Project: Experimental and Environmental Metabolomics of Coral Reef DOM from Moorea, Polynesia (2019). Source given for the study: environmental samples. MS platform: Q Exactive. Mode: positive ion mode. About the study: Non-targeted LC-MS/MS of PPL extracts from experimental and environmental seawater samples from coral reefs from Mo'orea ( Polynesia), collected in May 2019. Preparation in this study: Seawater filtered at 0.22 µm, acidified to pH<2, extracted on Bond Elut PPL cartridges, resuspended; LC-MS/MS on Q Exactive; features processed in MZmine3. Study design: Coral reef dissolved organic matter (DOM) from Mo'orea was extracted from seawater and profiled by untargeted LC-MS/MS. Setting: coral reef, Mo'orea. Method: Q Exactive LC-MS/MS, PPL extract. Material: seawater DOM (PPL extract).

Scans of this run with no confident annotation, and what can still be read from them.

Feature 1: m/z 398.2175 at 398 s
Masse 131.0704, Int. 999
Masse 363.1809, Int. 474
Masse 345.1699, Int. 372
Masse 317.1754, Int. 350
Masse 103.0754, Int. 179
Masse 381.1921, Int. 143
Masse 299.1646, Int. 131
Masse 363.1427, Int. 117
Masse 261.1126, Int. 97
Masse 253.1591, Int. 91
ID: C20H32NO7+; most likely C20H28O7 as [M+NH4]+. No structure assigned. This scan alone may not settle the call. Estimated probability 0.92.
Annotated peaks: 103.0754 C5H11O2+; 131.0704 C6H11O3+; 253.1591 C18H21O+ loss of C2H11NO6; 299.1646 C19H23O3+ loss of CH9NO4; 317.1754 C19H25O4+ loss of CH7NO3; 345.1699 C20H25O5+ loss of 2 H2O + NH3; 363.1809 C20H27O6+ loss of H2O + NH3; 381.1921 C20H29O7+ loss of NH3

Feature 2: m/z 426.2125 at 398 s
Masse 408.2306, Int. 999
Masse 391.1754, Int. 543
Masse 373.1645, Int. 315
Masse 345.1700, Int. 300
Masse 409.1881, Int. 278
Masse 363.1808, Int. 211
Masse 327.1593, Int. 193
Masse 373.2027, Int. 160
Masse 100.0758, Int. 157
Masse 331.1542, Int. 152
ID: C21H32NO8+; most likely C21H28O8 as [M+NH4]+. No structure assigned. Estimated probability 0.95.
Annotated peaks: 327.1593 C20H23O4+ loss of CH9NO4; 331.1542 C19H23O5+ loss of C2H9NO3; 345.1700 C20H25O5+ loss of CH7NO3; 363.1808 C20H27O6+ loss of CH5NO2; 373.1645 C21H25O6+ loss of 2 H2O + NH3; 391.1754 C21H27O7+ loss of H2O + NH3

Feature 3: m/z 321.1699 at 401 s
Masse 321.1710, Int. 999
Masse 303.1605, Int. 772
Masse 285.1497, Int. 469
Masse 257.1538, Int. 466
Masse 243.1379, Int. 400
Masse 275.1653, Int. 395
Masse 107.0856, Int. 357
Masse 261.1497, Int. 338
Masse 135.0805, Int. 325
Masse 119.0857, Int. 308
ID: C18H25O5+; most likely C18H24O5 as [M+H]+. No structure assigned. Estimated probability 0.87.
Annotated peaks: 107.0856 C8H11+; 119.0857 C9H11+; 135.0805 C9H11O+ loss of C9H14O4; 243.1379 C16H19O2+ loss of C2H6O3; 257.1538 C17H21O2+ loss of CH2O2 + H2O; 261.1497 C16H21O3+ loss of C2H4O2; 275.1653 C17H23O3+ loss of CH2O2; 285.1497 C18H21O3+ loss of 2 H2O; 321.1710 C18H25O5+ (precursor)

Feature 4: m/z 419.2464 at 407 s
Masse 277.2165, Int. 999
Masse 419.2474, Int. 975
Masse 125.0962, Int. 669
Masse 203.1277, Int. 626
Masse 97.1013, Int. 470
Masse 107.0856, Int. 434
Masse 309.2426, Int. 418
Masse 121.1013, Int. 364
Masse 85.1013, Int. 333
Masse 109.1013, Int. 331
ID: C20H36NO8+; most likely C20H32O8 as [M+NH4]+. No structure assigned. What was isolated is the M+1 isotope of that ion. Estimated probability 0.71.

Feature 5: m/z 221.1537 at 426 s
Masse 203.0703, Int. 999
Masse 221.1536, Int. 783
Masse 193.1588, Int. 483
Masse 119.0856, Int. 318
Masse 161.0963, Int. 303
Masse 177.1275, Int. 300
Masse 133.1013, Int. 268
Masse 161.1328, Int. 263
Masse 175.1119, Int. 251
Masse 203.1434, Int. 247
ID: The ion is C14H21O2+. Estimated probability 1.00.
Annotated peaks: 119.0856 C9H11+ loss of C5H10O2; 133.1013 C10H13+ loss of C4H8O2; 161.0963 C11H13O+ loss of C3H8O; 161.1328 C12H17+ loss of C2H4O2; 175.1119 C12H15O+ loss of C2H6O; 177.1275 C12H17O+ loss of C2H4O; 193.1588 C13H21O+ loss of CO; 203.1434 C14H19O+ loss of H2O; 221.1536 C14H21O2+ (precursor)

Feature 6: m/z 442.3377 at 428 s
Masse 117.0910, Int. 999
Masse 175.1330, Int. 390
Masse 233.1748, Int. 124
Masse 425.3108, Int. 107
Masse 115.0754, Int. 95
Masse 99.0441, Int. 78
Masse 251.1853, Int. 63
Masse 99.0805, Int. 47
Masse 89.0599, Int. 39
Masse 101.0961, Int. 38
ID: Likely PPG (7), CC(O)COC(C)COC(C)COC(C)COC(C)COC(C)COC(C)CO (C21H44O8, [M+NH4]+). Estimated probability 0.74.
Annotated peaks: 99.0441 C5H7O2+; 99.0805 C6H11O+; 115.0754 C6H11O2+; 117.0910 C6H13O2+; 175.1330 C9H19O3+; 233.1748 C12H25O4+; 251.1853 C12H27O5+ loss of C9H21NO3; 425.3108 C21H45O8+ loss of NH3
Chance of each structure for C21H44O8 [M+NH4]+: PPG (7), CC(O)COC(C)COC(C)COC(C)COC(C)COC(C)COC(C)CO, p=74%; CC(O)COCC(C)OCC(C)OCC(C)OCC(C)OCC(C)OCC(C)O, p=4%; something else, p=22%

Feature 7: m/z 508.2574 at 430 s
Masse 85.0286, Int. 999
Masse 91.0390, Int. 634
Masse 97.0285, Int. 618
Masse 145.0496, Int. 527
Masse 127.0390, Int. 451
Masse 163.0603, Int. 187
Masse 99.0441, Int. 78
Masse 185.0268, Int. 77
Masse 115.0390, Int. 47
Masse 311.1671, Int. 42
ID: C23H42NO9S+; most likely C23H38O9S as [M+NH4]+. No structure assigned. Estimated probability 0.70.
Annotated peaks: 85.0286 C4H5O2+; 91.0390 C3H7O3+; 97.0285 C5H5O2+; 99.0441 C5H7O2+; 115.0390 C5H7O3+; 127.0390 C6H7O3+; 145.0496 C6H9O4+; 163.0603 C6H11O5+; 185.0268 C8H9O3S+; 311.1671 C17H27O3S+ loss of C6H15NO6
Chance of each structure for C23H38O9S [M+NH4]+: O=S(=O)(O)c1ccc(CCCCCCCCCCCOC2OC(CO)C(O)C(O)C2O)cc1 (in silico), p=16%; something else, p=84%

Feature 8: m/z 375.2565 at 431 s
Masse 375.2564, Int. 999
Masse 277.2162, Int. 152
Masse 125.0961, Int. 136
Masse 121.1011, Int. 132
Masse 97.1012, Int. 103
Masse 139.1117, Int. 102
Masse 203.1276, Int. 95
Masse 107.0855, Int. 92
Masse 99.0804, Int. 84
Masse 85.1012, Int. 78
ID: Candidate ion formulas, none certain: C20H39O4S+ 0.59. Top candidate: [M+H]+ of C20H38O4S. Assuming C20H39O4S+: fragments: 277.2162 C18H29O2+, 203.1276 C10H19O4+, 139.1117 C9H15O+, 125.0961 C8H13O+, 121.1011 C9H13+, 107.0855 C8H11+, 99.0804 C6H11O+, 97.1012 C7H13+, 85.1012 C6H13+. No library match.

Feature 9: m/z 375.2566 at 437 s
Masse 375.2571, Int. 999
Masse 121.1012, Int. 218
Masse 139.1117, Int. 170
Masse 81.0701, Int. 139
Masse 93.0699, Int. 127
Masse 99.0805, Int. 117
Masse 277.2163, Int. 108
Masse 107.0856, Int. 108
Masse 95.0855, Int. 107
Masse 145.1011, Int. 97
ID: Small ions: 145.1011 C11H13+, 139.1117 C9H15O+, 121.1012 C9H13+, 107.0856 C8H11+, 99.0805 C6H11O+, 95.0855 C7H11+, 93.0699 C7H9+, 81.0701 C6H9+. Candidate ion formulas, none certain: C20H39O4S+ 0.50. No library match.

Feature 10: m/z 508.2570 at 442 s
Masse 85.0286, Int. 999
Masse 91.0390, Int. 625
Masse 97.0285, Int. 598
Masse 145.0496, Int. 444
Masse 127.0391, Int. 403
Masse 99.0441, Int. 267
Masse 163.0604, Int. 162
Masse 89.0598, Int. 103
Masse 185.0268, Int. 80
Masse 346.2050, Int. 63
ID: Best ion formula, uncertain: C23H42NO9S+. Estimated probability 0.70.
Annotated peaks: 85.0286 C4H5O2+; 89.0598 C4H9O2+; 91.0390 C3H7O3+; 97.0285 C5H5O2+; 99.0441 C5H7O2+; 127.0391 C6H7O3+; 145.0496 C6H9O4+; 163.0604 C6H11O5+; 185.0268 C8H9O3S+; 346.2050 C17H32NO4S+ loss of C6H10O5
Chance of each structure for C23H38O9S [M+NH4]+: O=S(=O)(O)c1ccc(CCCCCCCCCCCOC2OC(CO)C(O)C(O)C2O)cc1 (in silico), p=16%; something else, p=84%

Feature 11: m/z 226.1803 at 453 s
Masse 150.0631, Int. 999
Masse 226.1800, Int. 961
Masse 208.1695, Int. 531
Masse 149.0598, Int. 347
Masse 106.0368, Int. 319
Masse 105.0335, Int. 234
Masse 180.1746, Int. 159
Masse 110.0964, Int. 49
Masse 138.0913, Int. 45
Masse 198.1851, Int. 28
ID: The ion is C13H24NO2+. This scan alone may not settle the call.

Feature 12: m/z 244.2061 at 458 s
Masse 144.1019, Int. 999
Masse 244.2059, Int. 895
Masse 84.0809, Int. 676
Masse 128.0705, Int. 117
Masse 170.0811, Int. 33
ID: Small ions: 84.0809 C5H10N+. Commonly read as 84.0809 (lysine or pipecolate immonium), though other structures fit. No confident formula. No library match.

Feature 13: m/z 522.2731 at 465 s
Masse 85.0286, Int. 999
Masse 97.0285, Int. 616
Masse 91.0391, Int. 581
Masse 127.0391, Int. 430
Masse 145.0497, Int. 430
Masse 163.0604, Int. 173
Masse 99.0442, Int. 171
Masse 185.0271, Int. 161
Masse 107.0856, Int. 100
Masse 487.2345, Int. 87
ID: C24H44NO9S+; most likely C24H40O9S as [M+NH4]+. No structure assigned. Estimated probability 0.88.
Annotated peaks: 85.0286 C4H5O2+; 91.0391 C3H7O3+; 97.0285 C5H5O2+; 99.0442 C5H7O2+; 107.0856 C8H11+; 127.0391 C6H7O3+; 145.0497 C6H9O4+; 163.0604 C6H11O5+; 185.0271 C8H9O3S+

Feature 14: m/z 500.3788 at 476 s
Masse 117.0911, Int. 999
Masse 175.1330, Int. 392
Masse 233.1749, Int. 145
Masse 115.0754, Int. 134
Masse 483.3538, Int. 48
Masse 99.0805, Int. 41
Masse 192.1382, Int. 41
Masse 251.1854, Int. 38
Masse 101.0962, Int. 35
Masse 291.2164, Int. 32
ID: Likely PPG (8), CC(O)COC(C)COC(C)COC(C)COC(C)COC(C)COC(C)COC(C)CO (C24H50O9, [M+NH4]+). Estimated probability 0.77.
Annotated peaks: 99.0805 C6H11O+; 115.0754 C6H11O2+; 117.0911 C6H13O2+; 175.1330 C9H19O3+; 192.1382 C12H18NO+; 233.1749 C12H25O4+; 483.3538 C24H51O9+ loss of NH3
Chance of each structure for C24H50O9 [M+NH4]+: PPG (8), CC(O)COC(C)COC(C)COC(C)COC(C)COC(C)COC(C)COC(C)CO, p=77%; OCCCOCCCOCCCOCCCOCCCOCCCOCCCOCCCO, p=5%; CC(O)COC(C)COC(C)COC(C)COCC(C)OCC(C)OCC(C)OCC(C)O, p=4%; something else, p=14%

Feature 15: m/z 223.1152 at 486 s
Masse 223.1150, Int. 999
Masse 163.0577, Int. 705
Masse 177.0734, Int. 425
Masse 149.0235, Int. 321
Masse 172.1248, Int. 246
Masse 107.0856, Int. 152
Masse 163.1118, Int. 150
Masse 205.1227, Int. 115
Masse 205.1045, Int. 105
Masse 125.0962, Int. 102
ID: The ion is C13H19OS+. This scan alone may not settle the call. Estimated probability 0.95.
Annotated peaks: 107.0856 C8H11+ loss of C5H8OS; 125.0962 C8H13O+ loss of C5H6S; 163.0577 C10H11S+ loss of C3H8O; 163.1118 C11H15O+ loss of C2H4S; 172.1248 C13H16+•; 177.0734 C11H13S+ loss of C2H6O; 205.1045 C13H17S+ loss of H2O; 223.1150 C13H19OS+ (precursor)

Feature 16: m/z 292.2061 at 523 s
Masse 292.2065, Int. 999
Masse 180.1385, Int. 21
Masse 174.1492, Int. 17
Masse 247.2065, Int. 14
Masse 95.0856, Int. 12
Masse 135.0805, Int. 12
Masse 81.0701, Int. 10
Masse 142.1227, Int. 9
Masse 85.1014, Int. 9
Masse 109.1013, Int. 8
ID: Best ion formula, uncertain: C21H26N+. The call may need more than this one scan.

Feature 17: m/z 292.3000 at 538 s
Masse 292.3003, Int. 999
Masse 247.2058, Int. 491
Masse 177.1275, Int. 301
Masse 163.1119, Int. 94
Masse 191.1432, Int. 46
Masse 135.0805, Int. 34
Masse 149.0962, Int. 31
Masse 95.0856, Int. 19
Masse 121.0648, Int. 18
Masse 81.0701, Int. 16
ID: No confident formula. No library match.

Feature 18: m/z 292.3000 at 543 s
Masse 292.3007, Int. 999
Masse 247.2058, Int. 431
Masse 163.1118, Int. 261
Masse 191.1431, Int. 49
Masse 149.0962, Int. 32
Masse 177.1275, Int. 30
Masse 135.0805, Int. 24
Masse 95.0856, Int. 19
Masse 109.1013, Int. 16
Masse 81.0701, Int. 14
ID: No confident formula. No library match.

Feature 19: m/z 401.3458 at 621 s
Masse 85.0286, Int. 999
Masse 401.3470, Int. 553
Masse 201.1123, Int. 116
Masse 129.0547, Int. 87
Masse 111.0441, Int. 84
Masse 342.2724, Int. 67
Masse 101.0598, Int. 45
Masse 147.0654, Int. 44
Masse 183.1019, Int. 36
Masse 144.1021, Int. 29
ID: Small ions: 129.0547 C6H9O3+, 111.0441 C6H7O2+, 85.0286 C4H5O2+. No confident formula. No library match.

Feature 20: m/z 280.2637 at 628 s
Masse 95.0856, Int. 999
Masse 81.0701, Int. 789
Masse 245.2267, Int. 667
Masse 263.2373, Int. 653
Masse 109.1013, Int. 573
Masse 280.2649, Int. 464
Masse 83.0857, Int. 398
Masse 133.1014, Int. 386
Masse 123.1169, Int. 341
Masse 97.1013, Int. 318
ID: Likely the lipid FA 18:2 amide (C18H33NO, [M+H]+). Estimated probability 0.78.
Annotated peaks: 81.0701 C6H9+ loss of C12H25NO; 83.0857 C6H11+ loss of C12H23NO; 95.0856 C7H11+ loss of C11H23NO; 97.1013 C7H13+ loss of C11H21NO; 109.1013 C8H13+ loss of C10H21NO; 123.1169 C9H15+ loss of C9H19NO; 133.1014 C10H13+ loss of C8H21NO; 245.2267 C18H29+ loss of H2O + NH3; 263.2373 C18H31O+ loss of NH3; 280.2649 C18H34NO+ (precursor)

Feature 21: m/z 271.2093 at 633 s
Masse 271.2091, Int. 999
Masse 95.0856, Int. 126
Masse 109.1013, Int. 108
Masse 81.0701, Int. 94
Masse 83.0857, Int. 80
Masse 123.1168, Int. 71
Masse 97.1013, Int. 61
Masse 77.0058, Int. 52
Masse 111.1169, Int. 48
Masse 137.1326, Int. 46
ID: C16H31OS+; most likely C16H30OS as [M+H]+. No structure assigned. Estimated probability 0.88.
Annotated peaks: 77.0058 C2H5OS+ loss of C14H26; 81.0701 C6H9+ loss of C10H22OS; 83.0857 C6H11+ loss of C10H20OS; 95.0856 C7H11+ loss of C9H20OS; 97.1013 C7H13+ loss of C9H18OS; 109.1013 C8H13+ loss of C8H18OS; 111.1169 C8H15+ loss of C8H16OS; 123.1168 C9H15+ loss of C7H16OS; 137.1326 C10H17+ loss of C6H14OS; 271.2091 C16H31OS+ (precursor)

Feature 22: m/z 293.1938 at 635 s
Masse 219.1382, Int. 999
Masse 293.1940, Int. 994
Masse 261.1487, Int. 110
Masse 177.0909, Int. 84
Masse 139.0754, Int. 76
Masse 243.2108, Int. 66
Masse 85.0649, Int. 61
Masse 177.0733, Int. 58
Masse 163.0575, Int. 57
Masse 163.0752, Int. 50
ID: The ion is C18H29OS+. This scan alone may not settle the call. Much of the strong signal is not assigned to this ion.

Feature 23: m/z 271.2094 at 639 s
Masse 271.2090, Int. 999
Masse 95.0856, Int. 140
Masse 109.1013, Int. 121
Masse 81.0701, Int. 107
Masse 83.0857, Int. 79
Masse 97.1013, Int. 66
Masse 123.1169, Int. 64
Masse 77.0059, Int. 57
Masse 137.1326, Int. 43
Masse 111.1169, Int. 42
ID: C16H31OS+; most likely C16H30OS as [M+H]+. No structure assigned. Estimated probability 0.88.
Annotated peaks: 77.0059 C2H5OS+ loss of C14H26; 81.0701 C6H9+ loss of C10H22OS; 83.0857 C6H11+ loss of C10H20OS; 95.0856 C7H11+ loss of C9H20OS; 97.1013 C7H13+ loss of C9H18OS; 109.1013 C8H13+ loss of C8H18OS; 111.1169 C8H15+ loss of C8H16OS; 123.1169 C9H15+ loss of C7H16OS; 137.1326 C10H17+ loss of C6H14OS; 271.2090 C16H31OS+ (precursor)

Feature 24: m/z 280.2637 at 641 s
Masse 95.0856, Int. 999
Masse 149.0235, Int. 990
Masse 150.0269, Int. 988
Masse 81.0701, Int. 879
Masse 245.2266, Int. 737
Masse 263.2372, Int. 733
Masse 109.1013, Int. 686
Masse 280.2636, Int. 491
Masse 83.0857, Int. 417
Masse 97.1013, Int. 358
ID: A weak lead: FA 18:2 amide, C18H33NO, [M+H]+. Estimated probability 0.60.
Annotated peaks: 81.0701 C6H9+ loss of C12H25NO; 83.0857 C6H11+ loss of C12H23NO; 95.0856 C7H11+ loss of C11H23NO; 97.1013 C7H13+ loss of C11H21NO; 109.1013 C8H13+ loss of C10H21NO; 245.2266 C18H29+ loss of H2O + NH3; 263.2372 C18H31O+ loss of NH3; 280.2636 C18H34NO+ (precursor)

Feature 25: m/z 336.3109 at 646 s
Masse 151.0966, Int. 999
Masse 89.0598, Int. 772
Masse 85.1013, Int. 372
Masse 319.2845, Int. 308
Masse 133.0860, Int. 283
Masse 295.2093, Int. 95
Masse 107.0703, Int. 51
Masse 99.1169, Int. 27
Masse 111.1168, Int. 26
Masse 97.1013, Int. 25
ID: [M+NH4]+ of C18H38O4; probably Triethylene Glycol Monododecyl Ether, CCCCCCCCCCCCOCCOCCOCCO or a near isomer. Estimated probability 0.72.
Annotated peaks: 85.1013 C6H13+; 107.0703 C4H11O3+; 151.0966 C6H15O4+ loss of C12H27N; 319.2845 C18H39O4+ loss of NH3
Chance of each structure for C18H38O4 [M+NH4]+: Triethylene Glycol Monododecyl Ether, CCCCCCCCCCCCOCCOCCOCCO, p=72%; 2-[2-[2-(10-methylundecoxy)ethoxy]ethoxy]ethanol, CC(C)CCCCCCCCCOCCOCCOCCO, p=6%; 2-[2-[2-(3-methylundecoxy)ethoxy]ethoxy]ethanol, CCCCCCCCC(C)CCOCCOCCOCCO, p=5%; 2-[2-[2-(9-methylundecoxy)ethoxy]ethoxy]ethanol, CCC(C)CCCCCCCCOCCOCCOCCO, p=4%; 2-[2-[2-(5-methylundecoxy)ethoxy]ethoxy]ethanol, CCCCCCC(C)CCCCOCCOCCOCCO, p=3%; something else, p=10%

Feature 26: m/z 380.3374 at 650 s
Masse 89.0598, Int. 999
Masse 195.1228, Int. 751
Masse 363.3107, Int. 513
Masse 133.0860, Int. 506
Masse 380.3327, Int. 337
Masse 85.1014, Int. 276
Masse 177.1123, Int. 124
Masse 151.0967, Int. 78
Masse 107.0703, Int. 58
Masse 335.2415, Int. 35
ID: [M+NH4]+ of C20H42O5; probably 3,6,9,12-Tetraoxatetracosan-1-ol, CCCCCCCCCCCCOCCOCCOCCOCCO or a near isomer. Likely class: Organooxygen compounds. Estimated probability 0.83.
Annotated peaks: 85.1014 C6H13+; 107.0703 C4H11O3+; 151.0967 C6H15O4+; 195.1228 C8H19O5+ loss of C12H27N; 363.3107 C20H43O5+ loss of NH3
Chance of each structure for C20H42O5 [M+NH4]+: 3,6,9,12-Tetraoxatetracosan-1-ol, CCCCCCCCCCCCOCCOCCOCCOCCO, p=83%; 2-[2-[2-[2-(3-methylundecoxy)ethoxy]ethoxy]ethoxy]ethanol, CCCCCCCCC(C)CCOCCOCCOCCOCCO, p=6%; something else, p=11%

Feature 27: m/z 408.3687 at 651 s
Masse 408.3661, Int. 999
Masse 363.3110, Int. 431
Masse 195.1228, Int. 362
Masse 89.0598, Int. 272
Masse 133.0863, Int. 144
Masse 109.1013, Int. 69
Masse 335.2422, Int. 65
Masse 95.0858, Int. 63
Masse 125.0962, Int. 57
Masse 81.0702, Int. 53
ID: Losses from the precursor: C2H7N to 363.3110. Small ions: 133.0863 C6H13O3+, 125.0962 C8H13O+, 109.1013 C8H13+, 95.0858 C7H11+, 89.0598 C4H9O2+, 81.0702 C6H9+. Commonly read as 133.0863 (polyethylene glycol unit), 89.0598 (polyethylene glycol unit), though other structures fit. No confident formula. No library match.

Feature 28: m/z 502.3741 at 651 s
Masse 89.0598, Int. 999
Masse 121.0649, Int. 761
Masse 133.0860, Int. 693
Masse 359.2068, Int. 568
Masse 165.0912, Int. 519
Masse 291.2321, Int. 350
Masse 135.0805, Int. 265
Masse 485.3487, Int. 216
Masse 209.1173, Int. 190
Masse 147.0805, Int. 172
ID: [M+NH4]+ of C27H48O7; a weak lead is CCCCCCCCCc1ccc(OCCOCCOCCOCCOCCOCCO)cc1 or something close to it. Estimated probability 0.51.
Annotated peaks: 121.0649 C8H9O+; 135.0805 C9H11O+; 147.0805 C10H11O+; 165.0912 C10H13O2+; 209.1173 C12H17O3+; 359.2068 C18H31O7+ loss of C9H21N; 485.3487 C27H49O7+ loss of NH3
Chance of each structure for C27H48O7 [M+NH4]+: CCCCCCC(C)(C)c1ccc(OCCOCCOCCOCCOCCOCCO)cc1, p=21%; CCCCCCCCCc1ccc(OCCOCCOCCOCCOCCOCCO)cc1, p=14%; something else, p=65%

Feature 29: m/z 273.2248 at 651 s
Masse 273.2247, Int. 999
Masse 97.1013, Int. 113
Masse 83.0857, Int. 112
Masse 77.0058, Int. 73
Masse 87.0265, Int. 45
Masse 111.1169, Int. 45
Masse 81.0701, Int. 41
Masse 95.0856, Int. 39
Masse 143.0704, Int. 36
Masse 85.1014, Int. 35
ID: C16H33OS+; most likely C16H32OS as [M+H]+. No structure assigned. Estimated probability 0.89.
Annotated peaks: 77.0058 C2H5OS+ loss of C14H28; 81.0701 C6H9+ loss of C10H24OS; 83.0857 C6H11+ loss of C10H22OS; 85.1014 C6H13+ loss of C10H20OS; 87.0265 C4H7S+ loss of C12H26O; 95.0856 C7H11+ loss of C9H22OS; 97.1013 C7H13+ loss of C9H20OS; 111.1169 C8H15+ loss of C8H18OS; 273.2247 C16H33OS+ (precursor)

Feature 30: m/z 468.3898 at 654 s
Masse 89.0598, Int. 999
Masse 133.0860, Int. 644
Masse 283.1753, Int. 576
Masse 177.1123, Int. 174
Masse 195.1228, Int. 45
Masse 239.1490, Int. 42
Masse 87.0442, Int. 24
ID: C24H54NO7+; most likely C24H50O7 as [M+NH4]+. No structure assigned. Estimated probability 0.84.
Annotated peaks: 195.1228 C8H19O5+; 239.1490 C10H23O6+; 283.1753 C12H27O7+ loss of C12H27N
Chance of each structure for C24H50O7 [M+NH4]+: Hexaethylene glycol monododecyl ether, CCCCCCCCCCCCOCCOCCOCCOCCOCCOCCO, p=38%; CCCCCCCCCCC(C)OCCOCCOCCOCCOCCOCCO (in silico), p=5%; something else, p=57%
